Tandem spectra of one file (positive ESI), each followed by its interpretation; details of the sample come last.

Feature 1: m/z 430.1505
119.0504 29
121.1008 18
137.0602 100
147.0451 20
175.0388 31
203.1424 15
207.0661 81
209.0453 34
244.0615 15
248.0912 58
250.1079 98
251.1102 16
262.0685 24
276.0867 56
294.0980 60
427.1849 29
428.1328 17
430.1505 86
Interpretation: No confident formula. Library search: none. Eluted at 3.6 min.

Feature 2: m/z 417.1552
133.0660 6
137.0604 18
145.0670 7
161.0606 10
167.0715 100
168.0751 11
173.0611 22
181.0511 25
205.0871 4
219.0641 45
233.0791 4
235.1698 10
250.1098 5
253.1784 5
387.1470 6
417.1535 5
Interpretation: Ion C22H25O8+, likely [M+H]+ of C22H24O8; structure open. Confidence 0.77. Eluted at 3.6 min.
Peak assignments: 133.0660 C9H9O+ | 137.0604 C8H9O2+ | 161.0606 C10H9O2+ | 167.0715 C9H11O3+ | 173.0611 C11H9O2+ | 181.0511 C9H9O4+ | 205.0871 C12H13O3+ | 387.1470 C21H23O7+ loss of CH2O | 417.1535 C22H25O8+ precursor

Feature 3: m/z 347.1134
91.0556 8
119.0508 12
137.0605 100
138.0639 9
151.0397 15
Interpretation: Ion formula probably C18H19O7+. Confidence 0.83. Eluted at 3.7 min.
Peak assignments: 91.0556 C7H7+ | 119.0508 C8H7O+ | 137.0605 C8H9O2+ | 151.0397 C8H7O3+ loss of C10H12O4

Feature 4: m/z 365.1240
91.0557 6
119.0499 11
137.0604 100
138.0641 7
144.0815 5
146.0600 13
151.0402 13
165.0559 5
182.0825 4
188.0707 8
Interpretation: Ion formula probably C18H21O8+. Another ion of the same compound would help confirm this. Confidence 0.79. Eluted at 3.7 min.
Peak assignments: 91.0557 C7H7+ | 119.0499 C8H7O+ | 137.0604 C8H9O2+ | 151.0402 C8H7O3+ | 165.0559 C9H9O3+

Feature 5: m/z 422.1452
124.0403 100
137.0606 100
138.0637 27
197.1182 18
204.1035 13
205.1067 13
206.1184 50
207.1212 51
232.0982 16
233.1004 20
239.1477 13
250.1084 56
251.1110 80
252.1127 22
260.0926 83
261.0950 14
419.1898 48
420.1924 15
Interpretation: Ion formula probably C20H24NO9+. Confidence 0.52. Eluted at 3.7 min.
Peak assignments: 124.0403 C6H6NO2+ | 137.0606 C8H9O2+ | 197.1182 C11H17O3+ | 204.1035 C12H14NO2+ | 206.1184 C12H16NO2+ | 232.0982 C13H14NO3+ loss of C7H10O6 | 250.1084 C13H16NO4+ loss of C7H8O5 | 260.0926 C14H14NO4+ loss of C6H10O5

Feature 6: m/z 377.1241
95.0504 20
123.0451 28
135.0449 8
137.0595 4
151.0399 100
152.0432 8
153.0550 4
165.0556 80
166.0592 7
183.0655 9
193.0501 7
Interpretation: Ion formula probably C19H21O8+. Confidence 0.67. Eluted at 3.7 min.
Peak assignments: 95.0504 C6H7O+ | 123.0451 C7H7O2+ | 135.0449 C8H7O2+ | 151.0399 C8H7O3+ | 153.0550 C8H9O3+ | 165.0556 C9H9O3+ | 183.0655 C9H11O4+ loss of C10H10O4 | 193.0501 C10H9O4+ loss of C9H12O4

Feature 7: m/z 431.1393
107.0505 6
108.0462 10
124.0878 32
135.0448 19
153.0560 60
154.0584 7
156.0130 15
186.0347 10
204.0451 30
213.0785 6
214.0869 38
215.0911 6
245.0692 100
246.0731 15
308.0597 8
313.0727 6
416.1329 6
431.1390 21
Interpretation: Low-mass fragments fit 153.0560 C8H9O3+, 107.0505 C7H7O+. No confident formula. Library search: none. Eluted at 3.8 min.

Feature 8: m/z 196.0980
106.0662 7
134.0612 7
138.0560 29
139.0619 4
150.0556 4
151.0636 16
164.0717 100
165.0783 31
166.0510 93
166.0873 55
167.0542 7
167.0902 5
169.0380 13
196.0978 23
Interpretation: Ion C10H14NO3+, likely [M+H]+ of C10H13NO3; structure open. Confidence 0.88. Eluted at 3.8 min.
Candidates for C10H13NO3 [M+H]+, with the chance of each: 0.48 methyl 5-(1-methoxyethyl)pyridine-3-carboxylate, COC(=O)c1cncc(C(C)OC)c1 | 0.52 something else
Peak assignments: 106.0662 C7H8N+ loss of C3H6O3 | 134.0612 C8H8NO+ loss of C2H6O2 | 138.0560 C7H8NO2+ loss of C3H6O | 150.0556 C8H8NO2+ loss of C2H6O | 151.0636 C8H9NO2+• | 164.0717 C9H10NO2+ loss of CH4O | 166.0510 C8H8NO3+ loss of C2H6 | 166.0873 C9H12NO2+ loss of CH2O | 196.0978 C10H14NO3+ precursor

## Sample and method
Source given for the study: food metagenome
Mass spectrometer: maXis
Preparation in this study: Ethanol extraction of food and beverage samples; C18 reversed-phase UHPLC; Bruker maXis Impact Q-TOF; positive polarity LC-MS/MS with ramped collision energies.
Material: food and beverage
Extract: ethanol
Method: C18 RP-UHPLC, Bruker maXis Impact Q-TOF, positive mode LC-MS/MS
Data set: Global Foodomics dataset 3500
Keywords: food
